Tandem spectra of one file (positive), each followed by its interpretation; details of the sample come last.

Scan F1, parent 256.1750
VERY STRONG at m/z 89.0597 [C4H9O2+] 133.0858 [C6H13O3+] 239.1488 [C10H23O6+ (NH3 lost)].
MEDIUM at m/z 177.1120 [C8H17O4+ (C2H9NO2 lost)].
WEAK at m/z 151.0966.
Call: [M+NH4]+ of C10H22O6; best candidate, uncertain: pentaethylene glycol, OCCOCCOCCOCCOCCO. Likely class: Organooxygen compounds. Elutes at 224 s.
Ranked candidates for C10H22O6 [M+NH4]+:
pentaethylene glycol, OCCOCCOCCOCCOCCO, p=61%
not listed, p=39%

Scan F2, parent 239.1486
VERY STRONG at m/z 89.0597 [C4H9O2+].
STRONG at m/z 133.0857 [C6H13O3+].
MEDIUM at m/z 129.9876 195.1223 [C8H19O5+ (C2H4O lost)].
WEAK at m/z 62.9823.
Call: Likely pentaethylene glycol, OCCOCCOCCOCCOCCO or a close isomer (C10H22O6, [M+H]+). Likely class: Organooxygen compounds. Elutes at 225 s.
Ranked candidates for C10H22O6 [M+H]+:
pentaethylene glycol, OCCOCCOCCOCCOCCO, p=44%
not listed, p=56%

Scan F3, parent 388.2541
VERY STRONG at m/z 89.0597 [C4H9O2+] 133.0858 [C6H13O3+].
STRONG at m/z 177.1121 [C8H17O4+] 371.2277 [C16H35O9+ (NH3 lost)].
WEAK at m/z 87.0439 283.1743 322.7661 333.2900 351.0287.
Call: [M+NH4]+ of C16H34O9; best candidate, uncertain: Octaethylene glycol, OCCOCCOCCOCCOCCOCCOCCOCCO. Likely class: Organooxygen compounds. Elutes at 231 s.
Ranked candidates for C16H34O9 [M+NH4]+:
Octaethylene glycol, OCCOCCOCCOCCOCCOCCOCCOCCO, p=63%
not listed, p=37%

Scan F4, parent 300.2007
VERY STRONG at m/z 89.0597 [C4H9O2+] 133.0858 [C6H13O3+].
STRONG at m/z 283.1747 [C12H27O7+ (NH3 lost)].
MEDIUM at m/z 177.1120.
WEAK at m/z 195.1229.
Call: [M+NH4]+ of C12H26O7; best candidate, uncertain: Hexaethylene glycol, OCCOCCOCCOCCOCCOCCO. Likely class: Organooxygen compounds. Elutes at 228 s.
Ranked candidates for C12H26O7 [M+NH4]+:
Hexaethylene glycol, OCCOCCOCCOCCOCCOCCO, p=60%
not listed, p=40%

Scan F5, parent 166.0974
VERY STRONG at m/z 124.0869 [C6H10N3+ (C2H2O lost)] 166.0971 [C8H12N3O+ precursor].
STRONG at m/z 125.0822.
MEDIUM at m/z 59.0609 [C2H7N2+] 83.0605 [C4H7N2+ (C4H5NO lost)] 125.0710 [C6H9N2O+ (C2H3N lost)] 148.0867 [C8H10N3+ (H2O lost)] 149.0820.
WEAK at m/z 69.0450.
Call: C8H12N3O+; most likely C8H11N3O as [M+H]+. No structure assigned. Elutes at 225 s.
Ranked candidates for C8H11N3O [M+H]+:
N-(2,5-dimethylpyrimidin-4-yl)acetamide, CC(=O)Nc1nc(C)ncc1C (in silico), p=9%
CC(=O)Nc1cnc(C)nc1C (in silico), p=4%
CC(=O)Nc1nc(C)cnc1C (in silico), p=4%
not listed, p=83%

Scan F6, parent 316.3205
VERY STRONG at m/z 316.3210 [C19H42NO2+ precursor].
STRONG at m/z 106.0864 [C4H12NO2+].
MEDIUM at m/z 80.9481 88.0759 [C4H10NO+].
WEAK at m/z 57.0704 [C4H9+] 144.0675.
Call: The ion is C19H42NO2+. Elutes at 230 s.
Ranked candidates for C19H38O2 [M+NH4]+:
FA 19:0, CCCCCCCCCCCCCCCCCCC(=O)O, p=30%
Methyl stearate, CCCCCCCCCCCCCCCCCC(=O)OC, p=8%
not listed, p=62%

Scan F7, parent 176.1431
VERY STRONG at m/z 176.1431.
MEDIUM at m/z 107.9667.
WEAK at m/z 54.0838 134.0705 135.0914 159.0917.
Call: Ion formula probably C12H18N+. Elutes at 224 s.

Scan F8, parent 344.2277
VERY STRONG at m/z 89.0597 [C4H9O2+] 133.0858 [C6H13O3+].
STRONG at m/z 327.2005 [C14H31O8+ (NH3 lost)].
MEDIUM at m/z 177.1116 [C8H17O4+].
Call: [M+NH4]+ of C14H30O8; best candidate, uncertain: heptaethylene glycol, OCCOCCOCCOCCOCCOCCOCCO. Likely class: Organooxygen compounds. Elutes at 228 s.
Ranked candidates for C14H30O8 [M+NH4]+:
heptaethylene glycol, OCCOCCOCCOCCOCCOCCOCCO, p=63%
not listed, p=37%

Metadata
Instrument: Q Exactive
Run type: blank
Method: C18 Polar column, Q Exactive, LC-MS/MS
Project: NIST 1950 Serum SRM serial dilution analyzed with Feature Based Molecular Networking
Tags: Benchmark
Repository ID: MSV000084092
